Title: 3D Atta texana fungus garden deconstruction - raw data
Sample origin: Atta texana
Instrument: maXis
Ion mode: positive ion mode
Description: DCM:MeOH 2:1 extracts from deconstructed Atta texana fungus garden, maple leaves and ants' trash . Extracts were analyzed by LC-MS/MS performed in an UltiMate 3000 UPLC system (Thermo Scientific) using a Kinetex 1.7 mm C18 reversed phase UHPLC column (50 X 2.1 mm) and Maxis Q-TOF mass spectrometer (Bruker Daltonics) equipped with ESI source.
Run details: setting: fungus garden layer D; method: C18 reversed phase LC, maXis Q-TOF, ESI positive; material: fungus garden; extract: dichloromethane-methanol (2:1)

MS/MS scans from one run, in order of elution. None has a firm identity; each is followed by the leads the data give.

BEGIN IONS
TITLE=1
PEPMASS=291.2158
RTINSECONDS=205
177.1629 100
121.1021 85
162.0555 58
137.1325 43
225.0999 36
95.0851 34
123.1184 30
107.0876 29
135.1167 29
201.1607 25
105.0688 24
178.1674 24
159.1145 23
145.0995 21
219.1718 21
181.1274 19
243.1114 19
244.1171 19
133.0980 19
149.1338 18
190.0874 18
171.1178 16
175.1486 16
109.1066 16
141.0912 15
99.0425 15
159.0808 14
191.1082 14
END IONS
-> Ion formula probably C15H31O5+. Some main peaks are unassigned, so the spectrum may be mixed.

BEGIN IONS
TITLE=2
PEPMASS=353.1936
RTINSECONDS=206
291.1915 100 C16H28NaO3+ (CH2O3 lost)
353.1931 96 C17H30NaO6+ precursor
351.1776 45
351.2139 25
133.1007 21
145.1014 21 C11H13+
153.0902 19 C9H13O2+
292.1952 17
107.0867 16
217.1218 15 C14H17O2+
195.1029 14
149.0956 13 C10H13O+
335.1516 13
191.1063 13 C12H15O2+
165.0896 13
351.1424 11
147.0800 11 C10H11O+
135.0788 11 C7H12NaO+
95.0859 11 C7H11+
335.1787 10
159.1170 10 C12H15+
173.0979 10
273.1829 10 C16H26NaO2+ (CH4O4 lost)
151.0742 9
291.1560 9 C15H24NaO4+ (C2H6O2 lost)
185.1301 9
131.0833 9
119.0837 9
END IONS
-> Ion formula probably C17H30NaO6+. A better scan would help confirm this. Estimated probability 0.90.

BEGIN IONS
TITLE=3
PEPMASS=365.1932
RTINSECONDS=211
365.1909 100 C18H30NaO6+ precursor
363.1834 22
159.1174 17 C12H15+
205.1202 16 C11H18NaO2+
107.0863 13 C8H11+
99.0446 12 C5H7O2+
151.0758 11 C9H11O2+
119.0880 11
303.1558 11 C16H24NaO4+ (C2H6O2 lost)
133.1025 11
121.1006 10
145.1015 10 C11H13+
175.1110 10 C12H15O+
137.0455 10
143.0852 10 C11H11+
165.0902 9 C10H13O2+
349.1948 9
177.0893 9 C9H14NaO2+
121.0636 9
201.1286 9
211.1507 9
199.1140 9
321.1610 9
173.0944 9 C10H14NaO+
147.0808 8 C10H11O+
125.0579 8 C5H10NaO2+
109.0644 8 C7H9O+
137.0972 8
END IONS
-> Ion formula probably C18H30NaO6+. Estimated probability 0.58.

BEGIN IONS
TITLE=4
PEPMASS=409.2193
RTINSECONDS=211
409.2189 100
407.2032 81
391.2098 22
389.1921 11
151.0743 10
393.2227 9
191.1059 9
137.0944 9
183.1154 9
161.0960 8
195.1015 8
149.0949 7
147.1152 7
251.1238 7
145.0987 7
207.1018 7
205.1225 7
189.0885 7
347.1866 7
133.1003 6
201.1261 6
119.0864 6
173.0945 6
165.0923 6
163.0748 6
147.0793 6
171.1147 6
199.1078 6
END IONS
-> Ion formula probably C20H34NaO7+.

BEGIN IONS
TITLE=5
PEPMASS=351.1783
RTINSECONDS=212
351.1769 100 C17H28NaO6+ precursor
349.1599 35
199.1460 34
145.1005 22 C11H13+
175.1125 17 C12H15O+
241.1592 17
245.1537 17 C16H21O2+
133.1018 17
135.0791 17
287.1642 16
169.0999 15
107.0830 15
259.1648 15
105.0685 14
217.1588 14 C15H21O+
121.1005 13
131.0869 13
197.1327 13 C15H17+
147.0787 13 C8H12NaO+
95.0866 12
165.0901 11 C10H13O2+
175.1479 11 C13H19+
183.1030 11
185.1340 11
195.1006 11 C11H15O3+
213.1269 10 C15H17O+
209.1324 10 C16H17+
109.0997 10
END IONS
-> Ion formula probably C17H28NaO6+. A better scan would help confirm this. Estimated probability 0.82.

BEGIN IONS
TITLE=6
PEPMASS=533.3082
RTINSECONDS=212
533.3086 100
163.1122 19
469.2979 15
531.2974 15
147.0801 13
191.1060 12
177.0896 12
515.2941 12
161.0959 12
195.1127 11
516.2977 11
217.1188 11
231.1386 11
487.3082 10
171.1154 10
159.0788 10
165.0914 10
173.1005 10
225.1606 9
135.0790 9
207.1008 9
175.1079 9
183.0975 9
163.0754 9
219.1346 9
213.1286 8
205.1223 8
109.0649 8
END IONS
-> Ion formula probably C30H45O8+. A better scan would help confirm this.

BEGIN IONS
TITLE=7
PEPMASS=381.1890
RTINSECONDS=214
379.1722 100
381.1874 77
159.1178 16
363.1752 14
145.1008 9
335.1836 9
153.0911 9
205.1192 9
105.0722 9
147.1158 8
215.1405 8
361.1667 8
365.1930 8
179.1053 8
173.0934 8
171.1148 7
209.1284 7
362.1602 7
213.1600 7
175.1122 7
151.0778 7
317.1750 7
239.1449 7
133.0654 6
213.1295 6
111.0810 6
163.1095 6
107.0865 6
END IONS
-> Small ions: 145.1008 C11H13+, 111.0810 C7H11O+.

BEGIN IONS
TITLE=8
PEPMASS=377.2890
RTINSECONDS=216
149.1322 100 C11H17+
109.1015 79 C8H13+
135.1162 77 C10H15+
245.2253 68 C18H29+
123.1165 62 C9H15+
121.1013 62
305.2460 59 C20H33O2+ (H8O4 lost)
163.1475 46 C12H19+
177.1633 44 C13H21+
137.1315 41 C10H17+
95.0855 39 C7H11+
107.0858 38 C8H11+
249.1852 32
205.1944 31 C15H25+
191.1790 26 C14H23+
161.1320 25 C12H17+
175.1485 25 C13H19+
189.1641 24 C14H21+
195.1366 22
287.2370 20 C20H31O+ (H10O5 lost)
133.1011 19
223.1705 19
147.1159 17 C11H15+
269.2251 17
181.1211 16
235.1689 16
163.1115 15 C11H15O+
167.1063 14 C10H15O2+
END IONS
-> Ion formula probably C20H41O6+. Another ion of the same compound would help confirm this. Estimated probability 0.75.

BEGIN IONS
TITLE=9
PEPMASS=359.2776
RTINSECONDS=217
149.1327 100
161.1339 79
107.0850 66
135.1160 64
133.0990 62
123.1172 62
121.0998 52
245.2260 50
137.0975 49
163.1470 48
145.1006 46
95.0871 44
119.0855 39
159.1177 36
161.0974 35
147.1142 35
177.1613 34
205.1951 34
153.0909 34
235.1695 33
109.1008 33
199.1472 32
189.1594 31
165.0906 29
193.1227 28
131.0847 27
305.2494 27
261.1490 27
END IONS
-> The ion is C20H39O5+. A better scan would help confirm this.

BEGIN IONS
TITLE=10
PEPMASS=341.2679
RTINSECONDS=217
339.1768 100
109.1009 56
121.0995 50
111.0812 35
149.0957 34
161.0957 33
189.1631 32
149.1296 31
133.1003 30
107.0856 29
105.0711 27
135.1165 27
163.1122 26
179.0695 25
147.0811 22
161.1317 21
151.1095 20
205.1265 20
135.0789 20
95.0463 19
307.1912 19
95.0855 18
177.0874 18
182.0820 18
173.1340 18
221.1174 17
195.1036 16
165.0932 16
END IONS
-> Ion formula probably C20H37O4+.

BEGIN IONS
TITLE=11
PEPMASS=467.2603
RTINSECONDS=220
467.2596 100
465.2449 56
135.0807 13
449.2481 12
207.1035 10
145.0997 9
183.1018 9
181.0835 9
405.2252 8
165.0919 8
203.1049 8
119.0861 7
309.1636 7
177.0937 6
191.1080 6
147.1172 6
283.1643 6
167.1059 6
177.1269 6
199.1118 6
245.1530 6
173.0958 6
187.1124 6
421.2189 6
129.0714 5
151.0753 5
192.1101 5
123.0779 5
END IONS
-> Ion formula probably C23H40NaO8+. A better scan would help confirm this.

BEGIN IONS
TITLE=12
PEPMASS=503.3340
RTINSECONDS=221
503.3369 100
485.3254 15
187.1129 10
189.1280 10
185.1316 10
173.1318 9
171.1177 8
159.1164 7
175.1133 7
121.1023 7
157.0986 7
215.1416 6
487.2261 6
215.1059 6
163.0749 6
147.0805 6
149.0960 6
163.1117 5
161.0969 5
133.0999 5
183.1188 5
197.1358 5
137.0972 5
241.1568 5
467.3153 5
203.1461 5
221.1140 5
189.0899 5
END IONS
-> Ion formula probably C30H47O6+. A better scan would help confirm this.

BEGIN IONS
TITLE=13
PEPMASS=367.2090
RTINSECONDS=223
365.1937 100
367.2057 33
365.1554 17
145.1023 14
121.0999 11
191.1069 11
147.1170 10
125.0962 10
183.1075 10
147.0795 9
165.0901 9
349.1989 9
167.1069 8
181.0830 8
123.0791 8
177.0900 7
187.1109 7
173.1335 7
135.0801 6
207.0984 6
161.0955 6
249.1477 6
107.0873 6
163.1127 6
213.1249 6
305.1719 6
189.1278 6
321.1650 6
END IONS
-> Ion formula probably C20H31O6+. A better scan would help confirm this.

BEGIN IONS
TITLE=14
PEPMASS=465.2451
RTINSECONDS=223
465.2448 100 C23H38NaO8+ precursor
463.2277 32
447.2351 13 C23H36NaO7+ (H2O lost)
449.2135 12 C22H34NaO8+ (CH4 lost)
463.1901 11
159.1167 11 C12H15+
185.1341 10
183.1007 9 C10H15O3+
191.1054 9
165.0917 9 C10H13O2+
163.0757 9 C10H11O2+
173.1324 9 C13H17+
119.0859 8 C9H11+
449.2469 8
121.0672 8
405.2269 8 C23H33O6+ (H5NaO2 lost)
145.0999 8
177.0917 7 C11H13O2+
163.1101 7 C9H16NaO+
107.0864 7 C8H11+
149.0970 7
447.2045 7
189.0897 7
133.1015 7
123.0805 7 C8H11O+
229.1197 7 C13H18NaO2+
99.0466 6
205.0848 6 C12H13O3+
END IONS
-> Ion formula probably C23H38NaO8+. Estimated probability 0.82.

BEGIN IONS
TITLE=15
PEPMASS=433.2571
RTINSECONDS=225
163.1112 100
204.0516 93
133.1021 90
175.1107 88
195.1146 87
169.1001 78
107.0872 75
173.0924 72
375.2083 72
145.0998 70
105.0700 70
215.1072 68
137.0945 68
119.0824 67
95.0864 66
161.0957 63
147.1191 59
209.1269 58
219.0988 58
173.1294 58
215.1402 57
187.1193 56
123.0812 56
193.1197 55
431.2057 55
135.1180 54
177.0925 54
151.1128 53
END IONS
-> The ion is C25H37O6+.

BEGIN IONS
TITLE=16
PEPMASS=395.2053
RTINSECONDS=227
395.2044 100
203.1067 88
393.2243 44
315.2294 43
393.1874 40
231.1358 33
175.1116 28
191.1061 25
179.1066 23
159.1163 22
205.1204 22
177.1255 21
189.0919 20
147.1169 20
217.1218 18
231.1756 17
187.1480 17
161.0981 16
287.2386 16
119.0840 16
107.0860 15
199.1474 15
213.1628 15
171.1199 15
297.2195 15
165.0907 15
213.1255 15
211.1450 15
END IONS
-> Ion formula probably C21H31O7+. A better scan would help confirm this.

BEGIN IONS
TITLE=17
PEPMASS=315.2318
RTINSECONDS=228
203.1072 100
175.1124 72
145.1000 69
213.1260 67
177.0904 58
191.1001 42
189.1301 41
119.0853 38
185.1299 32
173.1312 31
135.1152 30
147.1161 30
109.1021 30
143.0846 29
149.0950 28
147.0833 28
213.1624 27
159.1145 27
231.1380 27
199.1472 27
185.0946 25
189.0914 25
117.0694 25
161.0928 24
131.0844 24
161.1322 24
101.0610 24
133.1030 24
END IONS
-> The ion is C21H31O2+.

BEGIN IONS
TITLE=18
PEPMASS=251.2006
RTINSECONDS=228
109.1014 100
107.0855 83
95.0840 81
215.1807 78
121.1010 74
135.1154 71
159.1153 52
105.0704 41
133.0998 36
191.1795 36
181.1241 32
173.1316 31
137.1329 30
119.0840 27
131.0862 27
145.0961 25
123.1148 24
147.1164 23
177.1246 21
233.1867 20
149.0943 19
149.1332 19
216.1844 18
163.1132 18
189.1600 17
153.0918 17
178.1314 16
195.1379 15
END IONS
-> The ion is C16H27O2+. A better scan would help confirm this.

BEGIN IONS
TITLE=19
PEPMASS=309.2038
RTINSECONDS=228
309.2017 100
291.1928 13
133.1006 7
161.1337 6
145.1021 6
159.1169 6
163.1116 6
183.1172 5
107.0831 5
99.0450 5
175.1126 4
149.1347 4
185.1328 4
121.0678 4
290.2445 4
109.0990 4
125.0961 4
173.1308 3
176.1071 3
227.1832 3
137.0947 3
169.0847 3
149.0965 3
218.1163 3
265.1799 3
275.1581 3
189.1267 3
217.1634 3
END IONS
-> Precursor loses H2O to 291.1928. Small ions: 125.0961 C8H13O+.
